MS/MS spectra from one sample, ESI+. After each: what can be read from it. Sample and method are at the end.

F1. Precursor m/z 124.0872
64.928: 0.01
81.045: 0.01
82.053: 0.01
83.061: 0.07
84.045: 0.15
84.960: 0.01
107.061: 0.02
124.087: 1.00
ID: Tentative composition C6H10N3+. It comes off at 422 s.

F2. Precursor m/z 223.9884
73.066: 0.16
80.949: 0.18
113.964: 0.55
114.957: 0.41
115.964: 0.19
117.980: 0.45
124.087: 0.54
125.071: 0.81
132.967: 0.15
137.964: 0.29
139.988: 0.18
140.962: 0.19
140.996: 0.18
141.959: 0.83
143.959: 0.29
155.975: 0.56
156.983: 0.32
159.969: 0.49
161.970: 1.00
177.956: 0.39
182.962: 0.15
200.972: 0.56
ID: Reads as inorganic or metal-containing ion. Confidence 0.80. It comes off at 419 s.

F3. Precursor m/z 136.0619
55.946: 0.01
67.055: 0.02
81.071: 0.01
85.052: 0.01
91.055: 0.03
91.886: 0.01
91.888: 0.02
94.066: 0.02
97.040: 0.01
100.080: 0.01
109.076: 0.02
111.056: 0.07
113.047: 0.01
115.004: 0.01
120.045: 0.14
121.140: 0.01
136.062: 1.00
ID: The ion is C5H6N5+. It comes off at 412 s.

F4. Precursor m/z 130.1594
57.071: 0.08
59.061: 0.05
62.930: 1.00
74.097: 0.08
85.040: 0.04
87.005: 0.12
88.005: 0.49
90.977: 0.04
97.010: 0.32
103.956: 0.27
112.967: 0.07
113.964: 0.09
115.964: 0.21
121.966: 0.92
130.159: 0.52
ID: Tentative composition C8H20N+. Much of the strong signal is not assigned to this ion. It comes off at 418 s.

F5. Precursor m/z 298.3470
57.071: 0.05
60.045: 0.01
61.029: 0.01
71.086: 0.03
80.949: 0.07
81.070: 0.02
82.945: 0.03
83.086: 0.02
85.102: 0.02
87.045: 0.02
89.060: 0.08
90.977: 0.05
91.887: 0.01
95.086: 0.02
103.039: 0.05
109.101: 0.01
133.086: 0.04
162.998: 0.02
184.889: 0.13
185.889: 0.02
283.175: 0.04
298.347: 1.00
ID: The ion is C20H44N+. A better scan would help confirm this. It comes off at 421 s.

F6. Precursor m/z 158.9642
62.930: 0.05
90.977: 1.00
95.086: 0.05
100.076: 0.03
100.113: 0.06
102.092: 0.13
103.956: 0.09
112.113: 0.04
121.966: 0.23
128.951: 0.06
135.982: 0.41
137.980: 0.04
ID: Reads as inorganic or metal-containing ion. A better scan would help confirm this. Confidence 0.78. It comes off at 410 s.

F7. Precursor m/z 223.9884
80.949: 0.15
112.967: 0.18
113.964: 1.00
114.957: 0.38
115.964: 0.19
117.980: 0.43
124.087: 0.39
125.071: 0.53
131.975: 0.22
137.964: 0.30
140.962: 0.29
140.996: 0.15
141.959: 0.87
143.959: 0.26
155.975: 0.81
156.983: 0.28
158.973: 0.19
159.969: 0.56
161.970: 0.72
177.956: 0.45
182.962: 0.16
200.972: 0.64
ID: Reads as inorganic or metal-containing ion. Confidence 0.80. It comes off at 404 s.

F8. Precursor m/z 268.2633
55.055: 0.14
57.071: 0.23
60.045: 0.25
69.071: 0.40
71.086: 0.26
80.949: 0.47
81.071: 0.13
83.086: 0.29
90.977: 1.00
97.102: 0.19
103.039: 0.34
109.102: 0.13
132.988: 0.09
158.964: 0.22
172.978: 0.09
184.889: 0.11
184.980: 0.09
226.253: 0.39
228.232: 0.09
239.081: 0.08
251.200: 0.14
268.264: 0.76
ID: Tentative composition C17H34NO+. Confidence 0.80. It comes off at 406 s.
Ranked candidates for C17H33NO [M+H]+: 20% N-[(E)-pentadec-2-enyl]acetamide, CCCCCCCCCCCCC=CCNC(C)=O; 80% other
Fragment ions: 268.264 C17H34NO+ (precursor); 228.232 C14H30NO+ (loss of C3H4); 226.253 C15H32N+ (loss of C2H2O); 109.102 C8H13+; 97.102 C7H13+; 83.086 C6H11+; 81.071 C6H9+; 71.086 C5H11+; 69.071 C5H9+; 60.045 C2H6NO+; 57.071 C4H9+; 55.055 C4H7+

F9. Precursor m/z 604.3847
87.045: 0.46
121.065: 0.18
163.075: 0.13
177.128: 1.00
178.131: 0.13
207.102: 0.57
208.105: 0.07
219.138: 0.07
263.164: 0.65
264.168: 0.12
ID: Likely Cc1cc(CCC(=O)OCCOCCOCCOC(=O)CCc2cc(C)c(O)c(C(C)(C)C)c2)cc(C(C)(C)C)c1O (C34H50O8, [M+NH4]+). Likely class: Benzene and substituted derivatives. Confidence 0.85. It comes off at 413 s.
Ranked candidates for C34H50O8 [M+NH4]+: 85% Cc1cc(CCC(=O)OCCOCCOCCOC(=O)CCc2cc(C)c(O)c(C(C)(C)C)c2)cc(C(C)(C)C)c1O; 15% other
Fragment ions: 263.164 C16H23O3+ (*CCOC(=O)CCc1cc(C)c(O)c(C(C)(C)C)c1); 219.138 C14H19O2+ (*C(=O)CCc1cc(C)c(O)c(C(C)(C)C)c1); 207.102 C12H15O3+; 177.128 C12H17O+ (*Cc1cc(C)c(O)c(C(C)(C)C)c1); 163.075 C10H11O2+; 121.065 C8H9O+; 87.045 C4H7O2+

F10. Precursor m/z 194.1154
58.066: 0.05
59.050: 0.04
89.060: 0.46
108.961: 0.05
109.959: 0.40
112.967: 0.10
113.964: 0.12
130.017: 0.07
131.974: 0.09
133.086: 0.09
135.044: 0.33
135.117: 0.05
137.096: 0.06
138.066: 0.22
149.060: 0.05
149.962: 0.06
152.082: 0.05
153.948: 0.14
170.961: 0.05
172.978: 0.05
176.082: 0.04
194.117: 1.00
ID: The ion is C9H17NNaO2+. This ion alone may not settle the call. It comes off at 407 s.

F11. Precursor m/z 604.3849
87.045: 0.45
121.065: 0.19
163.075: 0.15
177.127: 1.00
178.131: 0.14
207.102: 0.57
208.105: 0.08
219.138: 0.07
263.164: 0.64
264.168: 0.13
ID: Likely Cc1cc(CCC(=O)OCCOCCOCCOC(=O)CCc2cc(C)c(O)c(C(C)(C)C)c2)cc(C(C)(C)C)c1O (C34H50O8, [M+NH4]+). Confidence 0.85. It comes off at 423 s.
Ranked candidates for C34H50O8 [M+NH4]+: 85% Cc1cc(CCC(=O)OCCOCCOCCOC(=O)CCc2cc(C)c(O)c(C(C)(C)C)c2)cc(C(C)(C)C)c1O; 15% other
Fragment ions: 263.164 C16H23O3+ (*CCOC(=O)CCc1cc(C)c(O)c(C(C)(C)C)c1); 219.138 C14H19O2+ (*C(=O)CCc1cc(C)c(O)c(C(C)(C)C)c1); 207.102 C12H15O3+; 177.127 C12H17O+ (*Cc1cc(C)c(O)c(C(C)(C)C)c1); 163.075 C10H11O2+; 121.065 C8H9O+; 87.045 C4H7O2+

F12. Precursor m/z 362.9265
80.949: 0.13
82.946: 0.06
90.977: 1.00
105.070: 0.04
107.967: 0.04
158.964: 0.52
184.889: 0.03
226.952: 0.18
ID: Likely salt cluster ion: C5H5O10Na6+. Confidence 0.94. It comes off at 413 s.

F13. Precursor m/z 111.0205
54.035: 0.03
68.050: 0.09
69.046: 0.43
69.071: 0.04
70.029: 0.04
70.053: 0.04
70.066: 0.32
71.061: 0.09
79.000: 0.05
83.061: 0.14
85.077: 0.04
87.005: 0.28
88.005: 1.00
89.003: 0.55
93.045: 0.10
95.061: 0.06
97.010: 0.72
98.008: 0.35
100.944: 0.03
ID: No confident formula. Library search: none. It comes off at 424 s.

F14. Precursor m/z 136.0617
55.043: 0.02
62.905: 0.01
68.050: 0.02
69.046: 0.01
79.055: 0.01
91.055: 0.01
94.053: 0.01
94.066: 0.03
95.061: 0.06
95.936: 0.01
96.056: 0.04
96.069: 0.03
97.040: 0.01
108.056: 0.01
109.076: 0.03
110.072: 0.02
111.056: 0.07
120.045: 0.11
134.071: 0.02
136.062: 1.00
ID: The ion is C5H6N5+. A better scan would help confirm this. It comes off at 422 s.

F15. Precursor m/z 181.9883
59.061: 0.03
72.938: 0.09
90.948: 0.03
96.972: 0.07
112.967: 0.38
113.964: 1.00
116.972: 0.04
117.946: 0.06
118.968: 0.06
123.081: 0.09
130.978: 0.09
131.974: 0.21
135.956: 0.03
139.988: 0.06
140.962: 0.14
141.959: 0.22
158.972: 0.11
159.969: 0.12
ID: Reads as inorganic or metal-containing ion. Confidence 0.80. It comes off at 423 s.

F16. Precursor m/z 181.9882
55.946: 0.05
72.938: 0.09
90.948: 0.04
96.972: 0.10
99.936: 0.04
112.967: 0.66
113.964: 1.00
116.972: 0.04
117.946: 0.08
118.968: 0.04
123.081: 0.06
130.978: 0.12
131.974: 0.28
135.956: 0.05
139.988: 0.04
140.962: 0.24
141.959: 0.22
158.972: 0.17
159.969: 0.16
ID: Reads as inorganic or metal-containing ion. Confidence 0.80. It comes off at 411 s.

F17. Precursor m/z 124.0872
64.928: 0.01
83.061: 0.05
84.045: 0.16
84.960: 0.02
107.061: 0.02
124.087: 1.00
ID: Tentative composition C6H10N3+. It comes off at 411 s.

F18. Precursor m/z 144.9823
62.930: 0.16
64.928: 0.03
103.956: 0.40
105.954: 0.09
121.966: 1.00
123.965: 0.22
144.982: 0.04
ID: Reads as inorganic or metal-containing ion. Confidence 0.80. It comes off at 405 s.

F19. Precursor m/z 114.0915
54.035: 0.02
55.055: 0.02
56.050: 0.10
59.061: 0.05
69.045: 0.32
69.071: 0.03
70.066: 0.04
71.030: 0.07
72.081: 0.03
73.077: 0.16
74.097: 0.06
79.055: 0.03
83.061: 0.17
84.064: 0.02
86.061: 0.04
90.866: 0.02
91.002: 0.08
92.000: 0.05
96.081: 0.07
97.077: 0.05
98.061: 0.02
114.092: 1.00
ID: Likely formula C6H11NO ([M+H]+, ion C6H12NO+). It comes off at 423 s.

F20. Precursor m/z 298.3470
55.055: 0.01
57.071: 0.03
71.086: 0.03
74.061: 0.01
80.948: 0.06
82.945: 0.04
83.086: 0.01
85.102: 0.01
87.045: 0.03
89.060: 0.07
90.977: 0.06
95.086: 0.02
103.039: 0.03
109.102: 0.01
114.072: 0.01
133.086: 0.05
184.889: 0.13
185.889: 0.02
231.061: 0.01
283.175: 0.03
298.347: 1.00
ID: The ion is C20H44N+. A better scan would help confirm this. It comes off at 410 s.

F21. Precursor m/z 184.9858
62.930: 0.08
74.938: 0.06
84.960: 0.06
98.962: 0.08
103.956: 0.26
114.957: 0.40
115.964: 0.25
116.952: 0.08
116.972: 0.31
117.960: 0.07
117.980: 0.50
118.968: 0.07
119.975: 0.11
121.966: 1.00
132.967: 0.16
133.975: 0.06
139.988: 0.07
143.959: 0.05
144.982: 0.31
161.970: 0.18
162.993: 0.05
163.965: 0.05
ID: Reads as inorganic or metal-containing ion. Confidence 0.80. It comes off at 413 s.

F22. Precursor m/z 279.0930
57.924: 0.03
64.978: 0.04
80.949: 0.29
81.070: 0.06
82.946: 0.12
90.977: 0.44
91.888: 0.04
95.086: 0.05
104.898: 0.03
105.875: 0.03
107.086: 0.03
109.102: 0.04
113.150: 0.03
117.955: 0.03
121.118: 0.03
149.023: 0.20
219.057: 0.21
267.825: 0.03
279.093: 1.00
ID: Tentative composition C18H16OP+. A better scan would help confirm this. Much of the strong signal is not assigned to this ion. It comes off at 420 s.

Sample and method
Instrument: Q Exactive
Study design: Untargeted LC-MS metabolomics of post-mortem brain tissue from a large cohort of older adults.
Material: standard mix
Run type: standard
Project: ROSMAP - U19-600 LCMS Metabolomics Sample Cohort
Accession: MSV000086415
